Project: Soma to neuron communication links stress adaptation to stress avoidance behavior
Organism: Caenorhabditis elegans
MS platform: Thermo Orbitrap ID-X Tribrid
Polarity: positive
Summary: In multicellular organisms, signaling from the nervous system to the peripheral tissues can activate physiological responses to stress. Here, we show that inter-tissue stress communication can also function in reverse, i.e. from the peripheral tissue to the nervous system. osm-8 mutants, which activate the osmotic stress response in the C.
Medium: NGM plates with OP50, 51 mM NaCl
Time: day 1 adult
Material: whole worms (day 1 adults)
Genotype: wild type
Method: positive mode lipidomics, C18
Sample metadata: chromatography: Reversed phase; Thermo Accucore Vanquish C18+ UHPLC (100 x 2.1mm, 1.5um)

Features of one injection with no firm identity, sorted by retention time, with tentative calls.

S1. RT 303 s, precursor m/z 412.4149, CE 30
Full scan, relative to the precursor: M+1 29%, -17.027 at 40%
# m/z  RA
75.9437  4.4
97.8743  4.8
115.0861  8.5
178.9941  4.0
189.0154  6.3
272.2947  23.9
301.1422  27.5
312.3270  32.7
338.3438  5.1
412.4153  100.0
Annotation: Ion formula probably C26H54NO2+. A better scan would help confirm this.

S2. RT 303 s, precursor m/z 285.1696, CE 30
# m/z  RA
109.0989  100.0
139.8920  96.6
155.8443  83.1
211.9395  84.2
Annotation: Ion formula probably C15H25O5+. Another ion of the same compound would help confirm this. The spectrum may be mixed.

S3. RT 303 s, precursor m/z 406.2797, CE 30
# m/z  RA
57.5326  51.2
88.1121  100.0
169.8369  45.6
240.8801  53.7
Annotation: Ion formula probably C20H40NO7+. A better scan would help confirm this. Much of the strong signal is not assigned to this ion. The spectrum may be mixed.

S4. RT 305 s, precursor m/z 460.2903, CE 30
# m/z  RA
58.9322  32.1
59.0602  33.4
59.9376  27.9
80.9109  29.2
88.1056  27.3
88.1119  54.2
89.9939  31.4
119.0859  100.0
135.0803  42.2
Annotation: Ion formula probably C23H42NO8+. This spectrum alone may not be enough to confirm it. (p = 0.62) The spectrum may be mixed.
Peak assignments: m/z 119.0859 C9H11+; m/z 135.0803 C9H11O+

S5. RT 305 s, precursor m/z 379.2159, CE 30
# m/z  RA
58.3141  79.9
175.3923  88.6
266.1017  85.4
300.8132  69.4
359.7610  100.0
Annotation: Ion formula probably C17H32NO8+. The selected precursor is its M+1 isotope peak. The spectrum may be mixed.

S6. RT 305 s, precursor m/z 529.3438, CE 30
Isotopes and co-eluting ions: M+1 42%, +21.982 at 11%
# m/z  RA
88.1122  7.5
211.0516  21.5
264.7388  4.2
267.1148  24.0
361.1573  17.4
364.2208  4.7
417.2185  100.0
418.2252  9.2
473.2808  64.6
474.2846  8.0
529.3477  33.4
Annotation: Ion formula probably C32H50O4P+. (p = 0.52).
Peak assignments: m/z 211.0516 C10H12O3P+; m/z 267.1148 C14H20O3P+; m/z 417.2185 C24H34O4P+ (loss of C8H16); m/z 473.2808 C28H42O4P+ (loss of C4H8); m/z 529.3477 C32H50O4P+ precursor

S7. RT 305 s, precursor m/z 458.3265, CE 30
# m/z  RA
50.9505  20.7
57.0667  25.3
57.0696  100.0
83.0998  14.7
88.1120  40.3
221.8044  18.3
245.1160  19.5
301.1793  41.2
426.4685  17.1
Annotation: By mass alone: 88.1120 C5H14N+, 57.0696 C4H9+. The spectrum may be mixed.

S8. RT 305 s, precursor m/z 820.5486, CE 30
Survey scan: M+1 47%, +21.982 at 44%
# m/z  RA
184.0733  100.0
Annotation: Likely the lipid PC 38:7;O (C46H78NO9P, [M+H]+). (p = 0.89).
Peak assignments: m/z 184.0733 C5H15NO4P+

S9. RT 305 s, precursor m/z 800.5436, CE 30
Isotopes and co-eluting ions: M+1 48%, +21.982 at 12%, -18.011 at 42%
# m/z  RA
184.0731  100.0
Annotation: Likely formula C43H78NO10P ([M+H]+, ion C43H79NO10P+). Likely class: Glycerophospholipids. (p = 0.78).
Peak assignments: m/z 184.0731 C5H15NO4P+

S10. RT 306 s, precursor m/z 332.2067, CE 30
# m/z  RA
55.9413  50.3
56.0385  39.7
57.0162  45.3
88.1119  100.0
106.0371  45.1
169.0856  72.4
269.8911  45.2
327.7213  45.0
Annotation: Ion formula probably C16H30NO6+. A better scan would help confirm this. Much of the strong signal is not assigned to this ion. The spectrum may be mixed.

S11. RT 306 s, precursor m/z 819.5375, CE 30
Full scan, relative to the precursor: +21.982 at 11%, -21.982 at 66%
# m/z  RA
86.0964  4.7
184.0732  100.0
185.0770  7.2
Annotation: Likely the lipid PC 38:8;O (C46H76NO9P, [M+H]+). The selected precursor is its M+1 isotope peak. (p = 0.86)

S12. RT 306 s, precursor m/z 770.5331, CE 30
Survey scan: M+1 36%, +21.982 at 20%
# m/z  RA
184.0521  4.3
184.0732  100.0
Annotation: Likely formula C42H76NO9P ([M+H]+, ion C42H77NO9P+). Likely class: Glycerophospholipids. (p = 0.85).
Peak assignments: m/z 184.0732 C5H15NO4P+

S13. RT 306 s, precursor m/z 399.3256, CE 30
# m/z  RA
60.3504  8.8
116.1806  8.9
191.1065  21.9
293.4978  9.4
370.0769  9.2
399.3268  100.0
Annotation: Ion formula C27H43O2+; adduct and structure open. A better scan would help confirm this. The spectrum may be mixed.

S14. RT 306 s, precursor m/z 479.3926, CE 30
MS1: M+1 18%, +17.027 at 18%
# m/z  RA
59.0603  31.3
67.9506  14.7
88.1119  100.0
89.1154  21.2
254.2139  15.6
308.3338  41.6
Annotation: Ion formula C29H52NO4+; adduct and structure open. The selected precursor is its M+1 isotope peak.

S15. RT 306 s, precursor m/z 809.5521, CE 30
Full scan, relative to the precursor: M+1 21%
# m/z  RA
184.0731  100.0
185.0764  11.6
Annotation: Ion formula probably C45H79NO9P+.

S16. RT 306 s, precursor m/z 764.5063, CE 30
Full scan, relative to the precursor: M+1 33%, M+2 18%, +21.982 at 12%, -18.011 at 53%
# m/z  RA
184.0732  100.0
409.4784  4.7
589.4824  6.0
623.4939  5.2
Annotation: Ion formula probably C39H75NO11P+. A better scan would help confirm this. (p = 0.76).
Peak assignments: m/z 184.0732 C5H15NO4P+; m/z 589.4824 C37H65O5+ (loss of C2H10NO6P)
